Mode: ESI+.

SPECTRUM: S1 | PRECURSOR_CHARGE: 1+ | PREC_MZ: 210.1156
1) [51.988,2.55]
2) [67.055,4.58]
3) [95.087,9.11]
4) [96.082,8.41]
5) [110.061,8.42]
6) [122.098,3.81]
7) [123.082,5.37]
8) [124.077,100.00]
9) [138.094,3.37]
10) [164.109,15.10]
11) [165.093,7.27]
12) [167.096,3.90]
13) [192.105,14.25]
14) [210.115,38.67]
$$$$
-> Ion formula probably C11H16NO3+. A better scan would help confirm this. Retention 4.5 min.
Peak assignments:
- 67.055 C5H7+
- 95.087 C7H11+
- 96.082 C6H10N+
- 110.061 C6H8NO+
- 123.082 C8H11O+ (C3H5NO2 lost)
- 124.077 C7H10NO+ (C4H6O2 lost)
- 164.109 C10H14NO+ (CH2O2 lost)
- 165.093 C10H13O2+ (CH3NO lost)

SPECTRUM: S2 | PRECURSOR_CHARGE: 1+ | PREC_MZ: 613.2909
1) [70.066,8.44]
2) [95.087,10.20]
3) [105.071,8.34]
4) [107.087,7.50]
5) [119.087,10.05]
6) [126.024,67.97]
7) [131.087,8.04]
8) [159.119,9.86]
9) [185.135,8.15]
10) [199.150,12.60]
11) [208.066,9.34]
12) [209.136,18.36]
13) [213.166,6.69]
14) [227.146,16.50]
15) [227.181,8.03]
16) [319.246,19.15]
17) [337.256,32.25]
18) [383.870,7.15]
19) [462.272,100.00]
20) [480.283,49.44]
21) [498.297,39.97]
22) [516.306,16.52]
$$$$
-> [M+NH4]+ of C26H45NO10S2; a weak lead is 3-Sulfocholyltaurine, CC(CCC(=O)NCCS(=O)(=O)O)C1CCC2C3C(O)CC4CC(OS(=O)(=O)O)CCC4(C)C3CC(O)C12C or something close to it. Retention 4.5 min.
Candidates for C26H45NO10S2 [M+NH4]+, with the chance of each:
- 3-Sulfocholyltaurine, CC(CCC(=O)NCCS(=O)(=O)O)C1CCC2C3C(O)CC4CC(OS(=O)(=O)O)CCC4(C)C3CC(O)C12C: 0.26
- CC(CCC(=O)NCCS(=O)(=O)O)C1CCC2C3C(OS(=O)(=O)O)CC4CC(O)CCC4(C)C3CC(O)C12C: 0.16
- none of these: 0.58
Peak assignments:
- 70.066 C4H8N+
- 95.087 C7H11+
- 107.087 C8H11+
- 119.087 C9H11+
- 126.024 C2H8NO3S+
- 131.087 C10H11+
- 185.135 C11H21S+
- 208.066 C7H14NO4S+
- 209.136 C13H21S+

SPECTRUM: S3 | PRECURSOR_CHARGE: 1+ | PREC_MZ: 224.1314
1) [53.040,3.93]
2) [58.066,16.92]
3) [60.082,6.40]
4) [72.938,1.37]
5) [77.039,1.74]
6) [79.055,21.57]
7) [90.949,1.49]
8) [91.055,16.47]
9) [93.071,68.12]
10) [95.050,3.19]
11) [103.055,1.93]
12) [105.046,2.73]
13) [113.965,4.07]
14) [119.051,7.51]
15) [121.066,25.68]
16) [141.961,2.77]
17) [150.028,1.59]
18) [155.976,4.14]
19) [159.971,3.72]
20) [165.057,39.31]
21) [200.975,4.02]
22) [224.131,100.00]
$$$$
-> Ion formula probably C12H18NO3+. A better scan would help confirm this. Retention 4.5 min.
Peak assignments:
- 53.040 C4H5+
- 58.066 C3H8N+
- 60.082 C3H10N+
- 79.055 C6H7+
- 91.055 C7H7+
- 93.071 C7H9+
- 95.050 C6H7O+
- 119.051 C8H7O+
- 121.066 C8H9O+
- 165.057 C9H9O3+ (C3H9N lost)
- 224.131 precursor

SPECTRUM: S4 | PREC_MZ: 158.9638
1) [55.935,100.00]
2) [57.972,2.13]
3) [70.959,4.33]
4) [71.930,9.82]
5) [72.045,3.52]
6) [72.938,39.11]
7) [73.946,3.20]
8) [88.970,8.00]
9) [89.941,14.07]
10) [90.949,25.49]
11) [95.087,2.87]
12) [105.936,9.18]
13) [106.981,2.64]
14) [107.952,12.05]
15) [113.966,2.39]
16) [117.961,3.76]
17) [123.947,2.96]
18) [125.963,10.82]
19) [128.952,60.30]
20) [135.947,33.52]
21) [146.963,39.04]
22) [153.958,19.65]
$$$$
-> Likely inorganic or metal-containing ion. Retention 4.5 min.

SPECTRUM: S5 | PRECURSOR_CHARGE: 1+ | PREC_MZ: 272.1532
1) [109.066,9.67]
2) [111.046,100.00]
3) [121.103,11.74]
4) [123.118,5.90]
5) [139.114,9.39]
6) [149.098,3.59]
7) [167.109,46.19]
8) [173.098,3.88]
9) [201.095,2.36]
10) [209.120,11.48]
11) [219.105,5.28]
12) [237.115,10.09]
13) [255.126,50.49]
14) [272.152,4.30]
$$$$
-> Ion formula probably C13H22NO5+. A better scan would help confirm this. Retention 4.5 min.
Peak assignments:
- 109.066 C7H9O+
- 111.046 C6H7O2+
- 121.103 C9H13+
- 123.118 C9H15+
- 139.114 C9H15O+
- 167.109 C10H15O2+
- 237.115 C13H17O4+ (H2O + NH3 lost)
- 255.126 C13H19O5+ (NH3 lost)
- 272.152 precursor

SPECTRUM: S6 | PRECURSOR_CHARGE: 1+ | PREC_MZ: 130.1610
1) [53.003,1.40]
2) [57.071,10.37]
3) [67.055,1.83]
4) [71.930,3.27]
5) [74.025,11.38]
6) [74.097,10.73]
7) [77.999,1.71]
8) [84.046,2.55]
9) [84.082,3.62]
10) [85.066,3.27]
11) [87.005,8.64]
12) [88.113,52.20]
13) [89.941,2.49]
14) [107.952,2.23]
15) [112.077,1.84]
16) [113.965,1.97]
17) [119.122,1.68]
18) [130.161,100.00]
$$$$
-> Ion formula probably C8H20N+. Likely class: Organonitrogen compounds. A better scan would help confirm this. Retention 4.6 min.
Peak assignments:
- 57.071 C4H9+ (C4H11N lost)
- 74.097 C4H12N+ (C4H8 lost)
- 88.113 C5H14N+ (C3H6 lost)
- 130.161 precursor

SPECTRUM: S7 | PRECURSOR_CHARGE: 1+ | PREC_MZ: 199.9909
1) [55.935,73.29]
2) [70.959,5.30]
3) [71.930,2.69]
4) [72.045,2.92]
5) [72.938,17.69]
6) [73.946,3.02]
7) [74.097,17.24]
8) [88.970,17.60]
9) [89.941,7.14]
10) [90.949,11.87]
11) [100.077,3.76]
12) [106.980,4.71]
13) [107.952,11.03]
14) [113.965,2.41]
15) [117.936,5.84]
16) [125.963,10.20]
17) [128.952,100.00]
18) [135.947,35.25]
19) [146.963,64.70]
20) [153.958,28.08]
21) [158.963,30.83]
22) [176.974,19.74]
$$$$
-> Likely inorganic or metal-containing ion. Retention 4.5 min.

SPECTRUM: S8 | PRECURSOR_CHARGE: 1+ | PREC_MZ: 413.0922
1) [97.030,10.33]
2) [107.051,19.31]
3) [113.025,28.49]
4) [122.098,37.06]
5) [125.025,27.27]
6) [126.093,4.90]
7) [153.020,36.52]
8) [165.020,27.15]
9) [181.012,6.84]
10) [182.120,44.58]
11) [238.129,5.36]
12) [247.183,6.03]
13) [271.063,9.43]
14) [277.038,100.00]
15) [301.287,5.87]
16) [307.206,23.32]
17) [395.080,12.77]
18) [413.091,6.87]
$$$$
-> Likely formula C21H16O9 ([M+H]+, ion C21H17O9+). A better scan would help confirm this. Retention 4.5 min.
Peak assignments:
- 97.030 C5H5O2+
- 107.051 C7H7O+
- 113.025 C5H5O3+
- 125.025 C6H5O3+
- 153.020 C7H5O4+
- 165.020 C8H5O4+
- 181.012 C8H5O5+
- 271.063 C15H11O5+
- 277.038 C13H9O7+
- 395.080 C21H15O8+ (H2O lost)
- 413.091 precursor

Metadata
Sample origin: Mus musculus
Acquired on: Q Exactive
Project: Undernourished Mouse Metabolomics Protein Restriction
